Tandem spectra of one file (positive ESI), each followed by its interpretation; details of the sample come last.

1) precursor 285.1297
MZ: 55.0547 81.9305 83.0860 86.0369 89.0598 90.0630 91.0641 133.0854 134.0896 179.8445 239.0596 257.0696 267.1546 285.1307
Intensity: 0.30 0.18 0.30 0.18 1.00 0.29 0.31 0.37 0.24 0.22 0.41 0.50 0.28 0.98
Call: By mass alone: 133.0854 C6H13O3+, 89.0598 C4H9O2+, 83.0860 C6H11+, 55.0547 C4H7+. Often a marker: 133.0854 (polyethylene glycol unit), 89.0598 (polyethylene glycol unit); isomers are possible. Elutes at 1.2 min.

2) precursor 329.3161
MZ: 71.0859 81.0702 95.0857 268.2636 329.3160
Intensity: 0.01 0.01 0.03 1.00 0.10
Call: Likely N,N-dimethyl-3-(tetradecanoylamino)propan-1-amine oxide, CCCCCCCCCCCCCC(=O)NCCC[N+](C)(C)[O-] or a close isomer (C19H40N2O2, [M+H]+). Likely class: Fatty Acyls. Estimated probability 0.71. Elutes at 5.0 min.
Chance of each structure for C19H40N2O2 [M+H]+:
- N,N-dimethyl-3-(tetradecanoylamino)propan-1-amine oxide, CCCCCCCCCCCCCC(=O)NCCC[N+](C)(C)[O-] (0.71)
- not listed (0.29)
Peak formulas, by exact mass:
- 268.2636 C17H34NO+
- 329.3160 C19H41N2O2+ (precursor)

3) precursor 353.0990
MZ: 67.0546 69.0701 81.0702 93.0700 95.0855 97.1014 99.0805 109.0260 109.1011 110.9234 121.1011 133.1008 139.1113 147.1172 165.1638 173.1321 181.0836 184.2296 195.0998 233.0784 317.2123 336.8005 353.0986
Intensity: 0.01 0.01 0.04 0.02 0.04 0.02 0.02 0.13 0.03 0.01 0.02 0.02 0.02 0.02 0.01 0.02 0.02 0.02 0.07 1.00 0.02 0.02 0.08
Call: Ion formula probably C18H18NaO6+. Estimated probability 0.65. Elutes at 5.0 min.
Peak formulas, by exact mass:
- 81.0702 C6H9+
- 95.0855 C7H11+
- 109.0260 C4H6NaO2+
- 233.0784 C11H14NaO4+
- 353.0986 C18H18NaO6+ (precursor)

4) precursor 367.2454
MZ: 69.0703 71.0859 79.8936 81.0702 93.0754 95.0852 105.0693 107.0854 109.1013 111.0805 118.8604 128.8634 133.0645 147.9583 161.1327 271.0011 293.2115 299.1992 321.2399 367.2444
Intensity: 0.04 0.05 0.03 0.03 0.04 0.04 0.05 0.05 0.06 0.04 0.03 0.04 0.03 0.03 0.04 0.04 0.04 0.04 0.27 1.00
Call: Ion formula probably C19H36NaO5+. Estimated probability 0.72. Elutes at 5.4 min.
Peak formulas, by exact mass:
- 69.0703 C5H9+
- 71.0859 C5H11+
- 81.0702 C6H9+
- 95.0852 C7H11+
- 105.0693 C8H9+
- 107.0854 C8H11+
- 109.1013 C8H13+
- 111.0805 C7H11O+
- 133.0645 C9H9O+
- 161.1327 C12H17+
- 293.2115 C18H29O3+
- 321.2399 C18H34NaO3+
- 367.2444 C19H36NaO5+ (precursor)

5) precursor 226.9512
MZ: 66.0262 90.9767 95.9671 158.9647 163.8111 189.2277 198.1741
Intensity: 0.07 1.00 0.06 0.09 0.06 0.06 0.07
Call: Reads as inorganic or metal-containing ion. Estimated probability 0.65. Elutes at 10.2 min.

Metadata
Species: Homo sapiens
Acquired on: Q Exactive
Preparation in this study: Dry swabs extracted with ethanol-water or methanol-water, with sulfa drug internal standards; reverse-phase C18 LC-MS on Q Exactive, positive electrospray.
Material: skin swab
Clinical group: Staphylococcus aureus device infection
Time: day 24
Method: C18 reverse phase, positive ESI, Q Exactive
Extract: ethanol-water (1:1)
Treatment: bacteriophage therapy with antibiotics
Data set: Bacteriophage
MassIVE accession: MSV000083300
